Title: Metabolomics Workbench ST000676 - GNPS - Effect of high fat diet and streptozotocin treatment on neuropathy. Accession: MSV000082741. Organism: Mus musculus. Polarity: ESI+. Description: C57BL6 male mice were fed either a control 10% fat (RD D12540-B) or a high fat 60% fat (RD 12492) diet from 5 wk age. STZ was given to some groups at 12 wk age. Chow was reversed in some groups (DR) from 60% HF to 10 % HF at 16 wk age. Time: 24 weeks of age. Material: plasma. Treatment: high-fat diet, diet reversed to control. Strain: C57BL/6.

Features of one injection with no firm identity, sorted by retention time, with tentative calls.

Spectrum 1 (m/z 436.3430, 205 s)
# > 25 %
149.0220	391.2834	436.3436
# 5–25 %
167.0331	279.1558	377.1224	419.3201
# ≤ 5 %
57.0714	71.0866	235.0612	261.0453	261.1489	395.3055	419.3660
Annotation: Composition C26H46NO4+; not identified further. This scan alone may not settle the call.

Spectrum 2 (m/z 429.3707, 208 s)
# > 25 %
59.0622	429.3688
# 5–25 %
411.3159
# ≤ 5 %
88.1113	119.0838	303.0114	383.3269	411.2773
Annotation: Composition C24H49N2O4+; not identified further. Another ion of the same compound would help confirm this.

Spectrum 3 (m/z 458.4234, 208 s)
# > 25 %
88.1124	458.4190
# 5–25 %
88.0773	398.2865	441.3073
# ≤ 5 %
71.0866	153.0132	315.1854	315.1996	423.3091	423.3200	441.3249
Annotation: Low-mass fragments fit 88.1124 C5H14N+. Candidate ion formulas, none certain: C27H56NO4+, score 0.41. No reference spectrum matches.

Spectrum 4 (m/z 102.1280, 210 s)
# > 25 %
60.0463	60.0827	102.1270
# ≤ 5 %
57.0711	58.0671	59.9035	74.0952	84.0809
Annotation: Best ion formula, uncertain: C6H16N+.

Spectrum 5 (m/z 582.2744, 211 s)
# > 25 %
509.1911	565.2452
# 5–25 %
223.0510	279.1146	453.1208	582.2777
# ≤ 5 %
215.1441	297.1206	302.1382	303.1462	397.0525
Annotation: Best ion formula, uncertain: C29H46NO7P2+. Confidence 0.59.
Annotated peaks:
m/z 223.0510 C11H12O3P+
m/z 453.1208 C21H27O7P2+
m/z 565.2452 C29H43O7P2+
m/z 582.2777 precursor

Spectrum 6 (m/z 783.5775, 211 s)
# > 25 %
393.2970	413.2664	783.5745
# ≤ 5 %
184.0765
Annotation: Ion C46H80NaO8+, likely [M+Na]+ of C46H80O8; structure open. Confidence 0.83.

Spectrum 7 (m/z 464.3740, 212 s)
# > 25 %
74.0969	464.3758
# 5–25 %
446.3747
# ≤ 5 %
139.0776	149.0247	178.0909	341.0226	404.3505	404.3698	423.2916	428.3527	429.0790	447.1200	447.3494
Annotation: Best ion formula, uncertain: C28H50NO4+. This scan alone may not settle the call. Confidence 0.78.
Annotated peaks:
m/z 74.0969 C4H12N+
m/z 404.3505 C26H46NO2+
m/z 447.3494 C28H47O4+
m/z 464.3758 precursor

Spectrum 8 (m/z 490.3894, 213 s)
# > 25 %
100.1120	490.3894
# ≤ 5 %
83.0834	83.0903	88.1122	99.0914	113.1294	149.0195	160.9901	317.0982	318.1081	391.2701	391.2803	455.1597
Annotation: Ion C30H52NO4+, likely [M+H]+ of C30H51NO4; structure open. Class: Steroids and steroid derivatives. This scan alone may not settle the call. Confidence 0.74.
Annotated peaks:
m/z 100.1120 C6H14N+
m/z 490.3894 precursor
